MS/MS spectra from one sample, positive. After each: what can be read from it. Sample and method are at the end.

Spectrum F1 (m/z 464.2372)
m/z 86.0969,913 [C5H12N+]  110.0708,497 [C5H8N3+]  120.0823,536  229.1613,459  253.1502,517  268.1223,488  319.1602,526  321.1794,739  350.2049,565 [C16H29N3NaO4+ loss of C5H6O3]  367.1452,386  367.1835,1082 [C16H28N2NaO6+ loss of C5H7NO]  379.1540,638  443.1195,497  464.2363,10000 [precursor]
Assignment: Tentatively COC(=O)CCC(=O)NC(CC(C)C)C(=O)NC(C(=O)N1CCCC1C(=O)O)C(C)C or a related isomer (C21H35N3O7, [M+Na]+). Class: Carboxylic acids and derivatives. Another ion of the same compound would help confirm this. RT 198 s.

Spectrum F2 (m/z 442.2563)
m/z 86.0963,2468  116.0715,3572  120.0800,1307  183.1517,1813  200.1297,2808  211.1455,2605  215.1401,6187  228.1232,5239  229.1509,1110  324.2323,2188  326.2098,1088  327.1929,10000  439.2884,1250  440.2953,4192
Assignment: Low-mass fragments fit 120.0800 C8H10N+, 86.0963 C5H12N+. RT 199 s.

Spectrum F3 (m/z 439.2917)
m/z 86.0967,3264 [C5H12N+]  116.0714,2194 [C5H10NO2+]  120.0808,1941 [C8H10N+]  183.1500,3201 [C10H19N2O+]  200.1260,1533  211.1455,6533  215.1421,2310 [C15H19O+]  228.1218,1969 [C9H16N4O3+•]  229.1570,2576 [C14H19N3+•]  324.2303,2255  325.2328,1104  326.2094,1437  327.1935,3140 [C19H25N3O2+•]  439.2910,10000 [precursor]
Assignment: C22H39N4O5+; most likely C22H38N4O5 as [M+H]+. No structure assigned. Class: Polypeptides. RT 199 s.

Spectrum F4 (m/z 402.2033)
m/z 81.0705,1196 [C6H9+]  86.0964,2771 [C5H12N+]  112.0754,1954 [C6H10NO+]  116.0714,3643 [C5H10NO2+]  120.0806,1594 [C8H10N+]  140.0725,10000  241.1574,1688 [C15H19N3+•]  259.1435,3301 [C15H19N2O2+ loss of C6H9NO3]  287.1416,6753 [C19H17N3+•]  288.1440,1423  289.1532,1594 [C16H21N2O3+ loss of C5H7NO2]  387.2310,1234  400.2394,1479  402.2073,2485
Assignment: C21H28N3O5+; most likely C21H27N3O5 as [M+H]+. No structure assigned. This scan alone may not settle the call. RT 199 s.
Possible structures for C21H27N3O5 [M+H]+ (probability): 0.16 COc1ccc2c(c1)cc(C(=O)NC(C(=O)N1CCCC1C(=O)O)C(C)C)n2C | 0.06 CC(=O)N1CCCC1C(=O)NC(Cc1ccccc1)C(=O)N1CCCC1C(=O)O (in silico) | 0.78 not listed

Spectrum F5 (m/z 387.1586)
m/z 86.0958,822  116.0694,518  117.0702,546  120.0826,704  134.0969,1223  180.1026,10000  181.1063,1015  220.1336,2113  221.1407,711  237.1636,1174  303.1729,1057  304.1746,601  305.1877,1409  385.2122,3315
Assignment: Low-mass fragments fit 134.0969 C9H12N+, 117.0702 C9H9+, 86.0958 C5H12N+. RT 200 s.

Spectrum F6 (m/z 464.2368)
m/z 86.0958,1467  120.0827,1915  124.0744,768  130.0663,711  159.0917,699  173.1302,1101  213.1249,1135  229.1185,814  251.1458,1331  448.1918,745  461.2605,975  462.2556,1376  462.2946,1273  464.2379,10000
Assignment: Low-mass fragments fit 159.0917 C10H11N2+, 86.0958 C5H12N+. RT 201 s.

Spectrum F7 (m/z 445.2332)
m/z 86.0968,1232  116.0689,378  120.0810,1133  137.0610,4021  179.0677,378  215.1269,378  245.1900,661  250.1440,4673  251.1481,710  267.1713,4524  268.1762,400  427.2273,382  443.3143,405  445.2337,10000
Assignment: C24H33N2O6+; most likely C24H32N2O6 as [M+H]+. No structure assigned. RT 202 s.

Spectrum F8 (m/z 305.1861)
m/z 120.0819,2089  121.0880,1373 [C8H11N+•]  124.0740,1238  138.0923,986  157.1008,1006 [C12H13+ loss of C5H12N2O3]  166.0867,2920 [C9H12NO2+ loss of C8H13NO]  171.1166,1064 [C13H15+ loss of C4H10N2O3]  180.1026,10000 [C10H14NO2+ loss of C7H11NO]  245.1657,1006  261.1622,967  273.1277,967  287.1824,986  303.1456,1509  305.1864,4390 [precursor]
Assignment: Best ion formula, uncertain: C17H25N2O3+. RT 203 s.

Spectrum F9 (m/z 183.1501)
m/z 85.0644,250  97.9700,212  100.0746,253  141.9561,302  156.1381,10000 [C9H18NO+ loss of HCN]  157.1425,427  159.9694,392  183.1500,9453 [precursor]
Assignment: C10H19N2O+; most likely C10H18N2O as [M+H]+. No structure assigned. This scan alone may not settle the call. RT 204 s.

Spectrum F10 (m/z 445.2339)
m/z 86.0948,3206  120.0820,2822  129.1039,996  136.0757,1124 [C8H10NO+]  137.0601,2964 [C8H9O2+]  157.0775,2146  175.1202,1302  179.0732,1558 [C13H9N+•]  250.1426,5850 [C14H20NO3+ loss of C10H13NO3]  251.1435,1763  255.0797,1149  267.1700,4675 [C14H23N2O3+ loss of C10H10O3]  298.1194,2056 [C18H18O4+•]  445.2346,10000 [precursor]
Assignment: Best ion formula, uncertain: C24H33N2O6+. RT 205 s.
Possible structures for C24H32N2O6 [M+H]+ (probability): 0.38 JBIR-94, COc1cc(CCC(=O)NCCCCNC(=O)CCc2ccc(O)c(OC)c2)ccc1O | 0.62 not listed

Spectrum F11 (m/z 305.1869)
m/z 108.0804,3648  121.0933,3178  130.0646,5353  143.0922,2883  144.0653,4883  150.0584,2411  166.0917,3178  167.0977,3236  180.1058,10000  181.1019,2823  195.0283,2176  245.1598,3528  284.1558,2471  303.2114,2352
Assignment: Low-mass fragments fit 144.0653 C6H10NO3+, 130.0646 C9H8N+, 108.0804 C7H10N+. RT 205 s.

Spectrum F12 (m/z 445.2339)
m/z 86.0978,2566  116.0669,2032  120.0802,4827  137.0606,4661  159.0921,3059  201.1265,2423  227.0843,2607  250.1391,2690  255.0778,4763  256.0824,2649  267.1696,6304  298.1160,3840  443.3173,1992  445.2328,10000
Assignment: Best ion formula, uncertain: C24H33N2O6+. RT 206 s.

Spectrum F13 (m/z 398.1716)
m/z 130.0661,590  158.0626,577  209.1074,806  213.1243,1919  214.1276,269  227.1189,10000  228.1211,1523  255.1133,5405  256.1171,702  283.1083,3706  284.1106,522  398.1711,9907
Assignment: Ion formula C21H24N3O5+; adduct and structure open. This scan alone may not settle the call. RT 207 s.

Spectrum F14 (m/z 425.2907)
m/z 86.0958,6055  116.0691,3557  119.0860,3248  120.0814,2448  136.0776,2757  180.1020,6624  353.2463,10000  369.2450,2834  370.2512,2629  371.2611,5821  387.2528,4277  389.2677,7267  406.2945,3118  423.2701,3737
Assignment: Low-mass fragments fit 119.0860 C9H11+, 86.0958 C5H12N+. RT 207 s.

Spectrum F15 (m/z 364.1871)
m/z 110.0611,1375  116.0703,1356 [C5H10NO2+]  183.0765,760 [C8H11N2O3+ loss of C10H15NO2]  193.1332,1466 [C11H17N2O+ loss of C7H9NO4]  207.1134,1669 [C11H15N2O2+ loss of C7H11NO3]  221.1270,1346  223.1465,1063  239.1387,1558 [C12H19N2O3+ loss of C6H7NO2]  249.1228,1096 [C13H17N2O3+ loss of C5H9NO2]  292.2022,1270 [C16H26N3O2+ loss of C2O3]  321.2012,745  336.1911,10000 [C17H26N3O4+ loss of CO]  337.1958,1409  364.1861,7695 [precursor]
Assignment: Best ion formula, uncertain: C18H26N3O5+. This scan alone may not settle the call. RT 208 s.

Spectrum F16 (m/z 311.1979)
m/z 83.0847,608 [C6H11+]  121.1017,666 [C9H13+ loss of C7H14N2O4]  135.1251,526  155.1053,491  168.1390,2688 [C10H18NO+ loss of C6H9NO3]  168.7892,432  169.1438,467  196.1337,10000 [C11H18NO2+ loss of C5H9NO2]  197.1369,549  210.0789,479  295.1995,444  295.8427,549  309.1622,456  311.1935,1414 [precursor]
Assignment: C16H27N2O4+; most likely C16H26N2O4 as [M+H]+. No structure assigned. This scan alone may not settle the call. RT 210 s.

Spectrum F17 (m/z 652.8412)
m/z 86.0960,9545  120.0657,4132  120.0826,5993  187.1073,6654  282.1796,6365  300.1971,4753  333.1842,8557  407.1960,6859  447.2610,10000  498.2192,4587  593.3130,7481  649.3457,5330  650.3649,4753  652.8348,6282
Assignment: Low-mass fragments fit 120.0657 C4H10NO3+, 86.0960 C5H12N+. RT 210 s.

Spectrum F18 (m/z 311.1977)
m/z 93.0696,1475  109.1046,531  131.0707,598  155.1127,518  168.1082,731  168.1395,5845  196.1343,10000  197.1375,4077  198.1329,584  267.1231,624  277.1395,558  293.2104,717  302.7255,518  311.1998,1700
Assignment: Best ion formula, uncertain: C16H27N2O4+. This scan alone may not settle the call. RT 211 s.

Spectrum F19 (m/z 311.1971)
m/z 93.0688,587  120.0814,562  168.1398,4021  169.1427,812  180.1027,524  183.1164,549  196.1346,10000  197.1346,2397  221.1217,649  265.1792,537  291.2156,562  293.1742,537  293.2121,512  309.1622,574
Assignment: Best ion formula, uncertain: C16H27N2O4+. This scan alone may not settle the call. RT 212 s.

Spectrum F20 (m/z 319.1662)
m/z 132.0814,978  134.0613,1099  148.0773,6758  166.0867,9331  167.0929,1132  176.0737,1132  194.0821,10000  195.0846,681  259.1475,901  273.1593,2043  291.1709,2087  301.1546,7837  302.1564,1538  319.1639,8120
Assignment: Ion formula C17H23N2O4+; adduct and structure open. This scan alone may not settle the call. RT 213 s.

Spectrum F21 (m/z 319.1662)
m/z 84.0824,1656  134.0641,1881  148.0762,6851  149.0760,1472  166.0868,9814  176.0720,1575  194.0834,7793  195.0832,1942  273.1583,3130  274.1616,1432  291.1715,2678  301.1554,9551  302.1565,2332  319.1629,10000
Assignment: Mass differences fit H2O to 301.1554, CO to 291.1715. Tentative formulas, best first: C17H23N2O4+ (score 0.50, explains 40%). Top candidate: [M+H]+ of C17H22N2O4. Under C17H23N2O4+: peaks explained: 301.1554 C17H21N2O3+, 273.1583 C16H21N2O2+, 166.0868 C9H12NO2+, 148.0762 C9H10NO+. RT 214 s.

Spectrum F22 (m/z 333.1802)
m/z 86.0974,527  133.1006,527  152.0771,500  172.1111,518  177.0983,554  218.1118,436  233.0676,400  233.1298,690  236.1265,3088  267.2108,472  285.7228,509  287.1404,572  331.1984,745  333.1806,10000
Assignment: Low-mass fragments fit 133.1006 C10H13+. RT 214 s.

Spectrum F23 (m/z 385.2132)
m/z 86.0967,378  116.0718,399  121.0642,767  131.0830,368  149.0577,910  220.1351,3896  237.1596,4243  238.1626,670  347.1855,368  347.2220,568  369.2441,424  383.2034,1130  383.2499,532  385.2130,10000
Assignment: Best ion formula, uncertain: C22H29N2O4+. This scan alone may not settle the call. RT 215 s.

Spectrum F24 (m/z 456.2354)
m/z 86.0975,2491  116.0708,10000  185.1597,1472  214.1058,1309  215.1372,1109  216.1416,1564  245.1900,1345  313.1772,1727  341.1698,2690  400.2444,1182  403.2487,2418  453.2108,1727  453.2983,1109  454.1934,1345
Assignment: Low-mass fragments fit 116.0708 C5H10NO2+. RT 216 s.

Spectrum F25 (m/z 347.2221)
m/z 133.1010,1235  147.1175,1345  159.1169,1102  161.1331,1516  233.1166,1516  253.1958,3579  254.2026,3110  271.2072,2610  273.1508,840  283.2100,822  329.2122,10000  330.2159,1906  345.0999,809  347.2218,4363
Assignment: Ion formula C21H31O4+; adduct and structure open. RT 216 s.

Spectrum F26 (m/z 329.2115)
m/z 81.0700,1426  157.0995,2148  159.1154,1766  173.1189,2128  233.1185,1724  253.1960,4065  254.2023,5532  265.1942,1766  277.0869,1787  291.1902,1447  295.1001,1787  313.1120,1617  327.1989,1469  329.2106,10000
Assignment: Mass differences fit CH2O2 + H2O to 265.1942. Low-mass fragments fit 81.0700 C6H9+. RT 217 s.

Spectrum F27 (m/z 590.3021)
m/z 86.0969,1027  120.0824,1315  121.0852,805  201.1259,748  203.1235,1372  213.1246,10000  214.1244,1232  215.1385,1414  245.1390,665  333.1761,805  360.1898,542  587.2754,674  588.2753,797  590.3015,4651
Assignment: Best ion formula, uncertain: C29H44N5O6S+. This scan alone may not settle the call. RT 217 s.

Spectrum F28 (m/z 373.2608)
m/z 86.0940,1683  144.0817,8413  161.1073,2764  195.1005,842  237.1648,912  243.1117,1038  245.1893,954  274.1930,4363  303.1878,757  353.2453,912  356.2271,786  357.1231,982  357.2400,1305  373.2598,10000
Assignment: Best ion formula, uncertain: C21H33N4O2+. This scan alone may not settle the call. RT 217 s.

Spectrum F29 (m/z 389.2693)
m/z 159.1185,1925  161.1334,2076  173.1332,1381 [C13H17+]  211.1512,1976  225.1665,1472  335.2379,1854 [C24H31O+ loss of 3 H2O]  341.2495,1936  343.2615,1321 [C23H35O2+ loss of CH2O2]  353.2464,10000 [C24H33O2+ loss of 2 H2O]  354.2513,2460  371.2576,8770 [C24H35O3+ loss of H2O]  372.2629,1744  387.2150,1371  389.2715,3276 [precursor]
Assignment: Ion formula C24H37O4+; adduct and structure open. This scan alone may not settle the call. RT 219 s.
Possible structures (probability): 0.09 CC(CCC(=O)O)C1CCC2C3C(O)C(O)C4CC(O)CCC4(C)C3CC(O)C12C as [M+H-2H2O]+ | 0.08 3,12-Diketocholanic acid, CC(CCC(=O)O)C1CCC2C3CCC4CC(=O)CCC4(C)C3CC(=O)C12C as [M+H]+ | 0.83 not listed

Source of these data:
Sample origin: Mus musculus
MS platform: maXis
Preparation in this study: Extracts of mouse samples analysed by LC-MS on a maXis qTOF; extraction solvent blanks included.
Model: STAM
Genotype: Cd8a knockout
Project: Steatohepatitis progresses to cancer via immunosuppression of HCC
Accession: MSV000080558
